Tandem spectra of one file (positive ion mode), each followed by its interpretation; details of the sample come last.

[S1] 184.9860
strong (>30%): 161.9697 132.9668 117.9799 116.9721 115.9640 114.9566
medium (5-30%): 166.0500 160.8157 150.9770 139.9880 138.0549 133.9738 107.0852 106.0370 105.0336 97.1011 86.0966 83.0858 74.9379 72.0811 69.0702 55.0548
Reads as inorganic or metal-containing ion. Elutes at 9.2 min.

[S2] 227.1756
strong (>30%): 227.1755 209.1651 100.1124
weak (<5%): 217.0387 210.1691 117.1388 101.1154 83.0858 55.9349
[M+H]+ of C12H22N2O2; best candidate, uncertain: 1,8-diazacyclotetradecane-2,7-dione, O=C1CCCCC(=O)NCCCCCCN1. Elutes at 9.1 min.
Peaks: 100.1124 C6H14N+; 209.1651 C12H21N2O+ (loss of H2O); 227.1755 C12H23N2O2+ precursor
Structure candidates for C12H22N2O2 [M+H]+, most likely first: 1,8-diazacyclotetradecane-2,7-dione, O=C1CCCCC(=O)NCCCCCCN1 0.63; something else 0.37

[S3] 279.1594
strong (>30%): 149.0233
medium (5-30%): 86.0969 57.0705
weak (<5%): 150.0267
Fragments with one fitting formula: 86.0969 C5H12N+, 57.0705 C4H9+. Elutes at 9.3 min.

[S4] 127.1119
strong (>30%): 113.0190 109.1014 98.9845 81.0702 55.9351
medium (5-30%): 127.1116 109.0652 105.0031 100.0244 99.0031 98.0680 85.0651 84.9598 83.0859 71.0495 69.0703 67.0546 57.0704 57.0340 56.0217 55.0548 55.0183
Likely formula C8H14O ([M+H]+, ion C8H15O+). Elutes at 9.1 min.

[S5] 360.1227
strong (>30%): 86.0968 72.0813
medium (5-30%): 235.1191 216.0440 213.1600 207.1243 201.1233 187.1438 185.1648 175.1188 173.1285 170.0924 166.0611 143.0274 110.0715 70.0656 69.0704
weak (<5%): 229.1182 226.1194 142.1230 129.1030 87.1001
Formula candidates: C14H22N3O6S+ (score 0.12, explains 84%). Fragments with one fitting formula: 173.1285 C8H17N2O2+, 170.0924 C7H12N3O2+, 110.0715 C5H8N3+, 86.0968 C5H12N+, 72.0813 C4H10N+, 70.0656 C4H8N+, 69.0704 C5H9+. Elutes at 9.1 min.

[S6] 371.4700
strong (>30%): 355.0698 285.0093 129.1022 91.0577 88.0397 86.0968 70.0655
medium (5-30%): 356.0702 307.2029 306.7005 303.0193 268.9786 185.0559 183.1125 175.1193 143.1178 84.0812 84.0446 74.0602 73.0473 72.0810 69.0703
Fragments with one fitting formula: 129.1022 C6H13N2O+, 88.0397 C3H6NO2+, 86.0968 C5H12N+, 84.0812 C5H10N+, 84.0446 C4H6NO+, 74.0602 C3H8NO+, 72.0810 C4H10N+, 70.0655 C4H8N+, 69.0703 C5H9+. Elutes at 9.0 min.

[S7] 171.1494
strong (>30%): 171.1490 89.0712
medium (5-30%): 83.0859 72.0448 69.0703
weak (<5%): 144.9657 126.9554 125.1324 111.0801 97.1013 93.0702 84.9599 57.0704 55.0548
[M+H]+ of C9H18N2O; best candidate, uncertain: 3-Cyclohexyl-1,1-dimethylurea, CN(C)C(=O)NC1CCCCC1. Elutes at 9.1 min.
Peaks: 55.0548 C4H7+; 69.0703 C5H9+; 72.0448 C3H6NO+ (loss of C6H13N); 83.0859 C6H11+ (loss of C3H8N2O); 89.0712 C3H9N2O+ (loss of C6H10); 93.0702 C7H9+ (loss of C2H10N2O); 97.1013 C7H13+ (loss of C2H6N2O); 171.1490 C9H19N2O+ precursor
Structure candidates for C9H18N2O [M+H]+, most likely first: 3-Cyclohexyl-1,1-dimethylurea, CN(C)C(=O)NC1CCCCC1 0.61; something else 0.39

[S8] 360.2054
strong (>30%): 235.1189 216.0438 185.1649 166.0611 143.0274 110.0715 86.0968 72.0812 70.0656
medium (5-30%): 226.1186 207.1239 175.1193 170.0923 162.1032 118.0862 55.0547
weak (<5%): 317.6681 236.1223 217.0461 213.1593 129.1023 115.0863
Fragments with one fitting formula: 170.0923 C7H12N3O2+, 162.1032 C9H12N3+, 118.0862 C5H12NO2+, 110.0715 C5H8N3+, 86.0968 C5H12N+, 72.0812 C4H10N+, 70.0656 C4H8N+, 55.0547 C4H7+. Elutes at 9.1 min.

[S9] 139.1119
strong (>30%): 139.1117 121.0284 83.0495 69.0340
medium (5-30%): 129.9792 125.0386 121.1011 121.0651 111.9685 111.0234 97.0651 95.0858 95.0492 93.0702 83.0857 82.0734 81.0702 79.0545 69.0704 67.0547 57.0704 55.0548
Composition C9H15O+; not identified further. Elutes at 9.3 min.
Peaks: 55.0548 C4H7+ (loss of C5H8O); 57.0704 C4H9+ (loss of C5H6O); 67.0547 C5H7+ (loss of C4H8O); 69.0340 C4H5O+ (loss of C5H10); 69.0704 C5H9+ (loss of C4H6O); 79.0545 C6H7+ (loss of C3H8O); 81.0702 C6H9+ (loss of C3H6O); 83.0495 C5H7O+ (loss of C4H8); 83.0857 C6H11+ (loss of C3H4O); 93.0702 C7H9+ (loss of C2H6O); 95.0492 C6H7O+ (loss of C3H8); 95.0858 C7H11+ (loss of C2H4O); 97.0651 C6H9O+ (loss of C3H6); 121.1011 C9H13+ (loss of H2O); 139.1117 C9H15O+ precursor

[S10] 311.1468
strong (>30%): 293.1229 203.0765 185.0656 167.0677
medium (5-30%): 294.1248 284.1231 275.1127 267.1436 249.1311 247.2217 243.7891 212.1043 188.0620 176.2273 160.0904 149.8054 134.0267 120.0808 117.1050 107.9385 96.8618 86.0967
Fragments with one fitting formula: 120.0808 C8H10N+, 86.0967 C5H12N+. Elutes at 9.4 min.

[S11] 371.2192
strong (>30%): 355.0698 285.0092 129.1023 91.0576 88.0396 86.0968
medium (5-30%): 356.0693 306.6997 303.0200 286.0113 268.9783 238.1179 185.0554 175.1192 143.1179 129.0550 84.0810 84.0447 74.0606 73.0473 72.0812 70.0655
Fragments with one fitting formula: 143.1179 C7H15N2O+, 129.1023 C6H13N2O+, 129.0550 C6H9O3+, 88.0396 C3H6NO2+, 86.0968 C5H12N+, 84.0810 C5H10N+, 84.0447 C4H6NO+, 74.0606 C3H8NO+, 72.0812 C4H10N+, 70.0655 C4H8N+. Elutes at 9.0 min.

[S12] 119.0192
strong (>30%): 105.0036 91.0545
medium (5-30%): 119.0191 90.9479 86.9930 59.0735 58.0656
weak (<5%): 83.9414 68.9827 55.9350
Reads as magnesium adduct ion (MgC2H7O4+). Elutes at 9.1 min.

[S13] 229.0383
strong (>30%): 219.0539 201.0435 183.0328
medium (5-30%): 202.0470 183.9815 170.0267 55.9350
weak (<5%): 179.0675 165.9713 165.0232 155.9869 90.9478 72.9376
Reads as iron adduct ion (FeC6H13N4O2+). Elutes at 9.5 min.

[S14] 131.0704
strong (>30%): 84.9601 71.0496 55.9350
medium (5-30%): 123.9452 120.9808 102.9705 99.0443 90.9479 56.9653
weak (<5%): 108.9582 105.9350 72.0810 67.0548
Tentative composition C6H11O3+. Elutes at 9.4 min.
Peaks: 71.0496 C4H7O+ (loss of C2H4O2); 99.0443 C5H7O2+ (loss of CH4O)
Structure candidates for C6H10O3 [M+H]+, most likely first: methyl 5-oxopentanoate, COC(=O)CCCC=O 0.12; Methyl levulinate, COC(=O)CCC(C)=O 0.09; 6-methoxyoxan-2-one, COC1CCCC(=O)O1 0.04; something else 0.75

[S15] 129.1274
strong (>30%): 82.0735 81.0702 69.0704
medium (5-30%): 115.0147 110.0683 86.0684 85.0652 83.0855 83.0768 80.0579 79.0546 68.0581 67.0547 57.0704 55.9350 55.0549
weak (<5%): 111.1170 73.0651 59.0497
Likely formula C8H16O ([M+H]+, ion C8H17O+). Some main peaks are unassigned, so the spectrum may be mixed. Elutes at 9.5 min.

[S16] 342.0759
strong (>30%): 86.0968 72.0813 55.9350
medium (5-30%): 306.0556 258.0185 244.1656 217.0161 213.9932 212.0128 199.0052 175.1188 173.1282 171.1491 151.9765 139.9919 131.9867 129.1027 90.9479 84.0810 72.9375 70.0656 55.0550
Reads as iron adduct ion (FeC14H22O6+). Elutes at 9.4 min.

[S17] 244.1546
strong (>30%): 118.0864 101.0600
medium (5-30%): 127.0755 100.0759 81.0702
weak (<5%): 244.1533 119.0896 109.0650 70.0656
Tentative composition C12H22NO4+. This spectrum alone may not be enough to confirm it. Elutes at 9.2 min.
Peaks: 70.0656 C4H8N+; 81.0702 C6H9+; 100.0759 C5H10NO+; 101.0600 C5H9O2+; 118.0864 C5H12NO2+; 127.0755 C7H11O2+; 244.1533 C12H22NO4+ precursor

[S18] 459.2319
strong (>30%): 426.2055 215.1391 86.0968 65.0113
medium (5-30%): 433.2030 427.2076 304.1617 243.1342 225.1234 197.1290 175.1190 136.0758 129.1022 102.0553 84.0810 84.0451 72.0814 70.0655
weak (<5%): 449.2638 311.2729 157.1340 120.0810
Fragments with one fitting formula: 136.0758 C8H10NO+, 129.1022 C6H13N2O+, 102.0553 C4H8NO2+, 86.0968 C5H12N+, 84.0810 C5H10N+, 84.0451 C4H6NO+, 72.0814 C4H10N+, 70.0655 C4H8N+. Elutes at 9.0 min.

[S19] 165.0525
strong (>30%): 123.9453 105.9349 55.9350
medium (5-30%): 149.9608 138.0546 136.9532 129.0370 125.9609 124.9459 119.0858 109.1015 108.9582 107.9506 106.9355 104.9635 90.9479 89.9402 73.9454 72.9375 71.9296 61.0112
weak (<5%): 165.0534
Composition C7H10NaO3+; not identified further. This ion alone may not settle the call. Some main peaks are unassigned, so the spectrum may be mixed. Elutes at 9.1 min.

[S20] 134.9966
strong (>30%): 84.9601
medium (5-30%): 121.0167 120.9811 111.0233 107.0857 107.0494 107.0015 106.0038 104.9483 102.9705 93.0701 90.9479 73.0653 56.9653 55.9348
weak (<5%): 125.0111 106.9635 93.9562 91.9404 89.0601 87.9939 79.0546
Reads as metal adduct ion. Elutes at 9.2 min.

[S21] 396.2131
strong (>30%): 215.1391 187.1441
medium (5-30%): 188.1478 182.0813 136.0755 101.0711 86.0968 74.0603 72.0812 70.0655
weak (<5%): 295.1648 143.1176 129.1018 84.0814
Likely formula C19H29N3O6 ([M+H]+, ion C19H30N3O6+). Elutes at 9.2 min.
Peaks: 70.0655 C4H8N+; 72.0812 C4H10N+; 74.0603 C3H8NO+; 86.0968 C5H12N+; 101.0711 C4H9N2O+; 136.0755 C8H10NO+; 182.0813 C9H12NO3+; 187.1441 C9H19N2O2+; 215.1391 C10H19N2O3+
Structure candidates for C19H29N3O6 [M+H]+, most likely first: Thr-Leu-Tyr, CC(C)CC(NC(=O)C(N)C(C)O)C(=O)NC(Cc1ccc(O)cc1)C(=O)O 0.27; Thr-Ile-Tyr, CCC(C)C(NC(=O)C(N)C(C)O)C(=O)NC(Cc1ccc(O)cc1)C(=O)O 0.11; something else 0.62

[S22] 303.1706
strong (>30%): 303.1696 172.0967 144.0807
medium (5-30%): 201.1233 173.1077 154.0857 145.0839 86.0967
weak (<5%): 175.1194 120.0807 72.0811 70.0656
Formula candidates: C17H23N2O3+ (score 0.87, explains 76%). Top candidate: [M+H]+ of C17H22N2O3. Under C17H23N2O3+: peaks explained: 201.1233 C9H17N2O3+, 173.1077 C11H13N2+, 172.0967 C8H14NO3+, 154.0857 C8H12NO2+, 144.0807 C10H10N+, 86.0967 C5H12N+. Elutes at 9.3 min.

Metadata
Species: Pavona decussata
Instrument: ThermoTM Q-ExactiveTM mass spectrometer
Preparation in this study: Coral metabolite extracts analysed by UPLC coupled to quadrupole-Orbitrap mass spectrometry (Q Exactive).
Material: coral
Title: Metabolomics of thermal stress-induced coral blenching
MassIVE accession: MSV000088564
